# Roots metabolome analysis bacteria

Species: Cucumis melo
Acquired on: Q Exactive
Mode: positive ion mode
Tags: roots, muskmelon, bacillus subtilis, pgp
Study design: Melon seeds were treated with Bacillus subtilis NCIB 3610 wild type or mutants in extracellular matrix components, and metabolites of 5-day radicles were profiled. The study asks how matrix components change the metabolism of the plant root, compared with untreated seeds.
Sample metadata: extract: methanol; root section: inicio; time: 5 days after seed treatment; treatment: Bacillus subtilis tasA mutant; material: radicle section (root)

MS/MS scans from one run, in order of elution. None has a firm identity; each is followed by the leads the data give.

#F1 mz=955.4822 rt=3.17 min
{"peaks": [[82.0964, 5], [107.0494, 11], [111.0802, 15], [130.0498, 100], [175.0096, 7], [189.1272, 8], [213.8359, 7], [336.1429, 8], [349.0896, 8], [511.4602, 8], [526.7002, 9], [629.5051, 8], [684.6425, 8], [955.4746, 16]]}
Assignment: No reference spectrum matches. No confident formula. Small ions: 130.0498 C5H8NO3+, 111.0802 C7H11O+, 107.0494 C7H7O+.

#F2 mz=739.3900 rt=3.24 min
{"peaks": [[95.0852, 8, "C7H11+"], [109.1006, 5, "C8H13+"], [111.0802, 56, "C7H11O+"], [111.1013, 6], [123.0807, 7, "C8H11O+"], [139.0754, 24, "C8H11O2+"], [159.1157, 7, "C12H15+"], [165.0908, 9, "C10H13O2+"], [183.1180, 7], [187.1105, 6], [195.1183, 5], [232.1883, 7], [251.1412, 7], [341.2137, 6], [369.2049, 29, "C23H29O4+"], [387.2157, 26, "C23H31O5+"], [481.2929, 24, "C30H41O5+"], [499.3045, 100, "C30H43O6+"], [544.3940, 9], [570.5560, 6]]}
Assignment: C38H59O14+; most likely C38H58O14 as [M+H]+. No structure assigned. Likely class: Steroids and steroid derivatives. (p = 0.75).
Ranked candidates for C38H58O14 [M+H]+: CC(=O)OC(C)(C)C=CC(=O)C(C)(O)C1C(O)CC2(C)C3C(O)C=C4C(CC(OC5OC(CO)C(O)C(O)C5O)C(O)C4(C)C)C3(C)C(=O)CC12C (in silico): 0.15 | not listed: 0.85

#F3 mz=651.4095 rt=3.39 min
{"peaks": [[83.0856, 11, "C6H11+"], [85.0647, 12, "C5H9O+"], [95.0854, 9, "C7H11+"], [109.1013, 22, "C8H13+"], [119.0855, 9, "C9H11+"], [125.0957, 11, "C8H13O+"], [137.0963, 18, "C9H13O+"], [145.1013, 11, "C11H13+"], [159.1164, 6, "C12H15+"], [161.1330, 6, "C12H17+"], [171.1166, 7, "C13H15+"], [173.1330, 24, "C13H17+"], [175.1487, 8, "C13H19+"], [199.1113, 10, "C14H15O+"], [203.1425, 6, "C14H19O+"], [215.1438, 8, "C15H19O+"], [221.1544, 28, "C14H21O2+"], [309.2196, 6, "C22H29O+"], [323.2366, 11, "C23H31O+"], [335.2360, 8, "C24H31O+"], [341.2471, 100, "C23H33O2+"], [341.2845, 7, "C24H37O+"], [353.2477, 52, "C24H33O2+"], [359.2589, 8, "C23H35O3+"], [371.2578, 10, "C24H35O3+"], [389.2665, 6, "C24H37O4+"], [435.3254, 6], [489.3574, 7, "C30H49O5+"]]}
Assignment: C36H59O10+; most likely C36H58O10 as [M+H]+. No structure assigned. (p = 0.82)
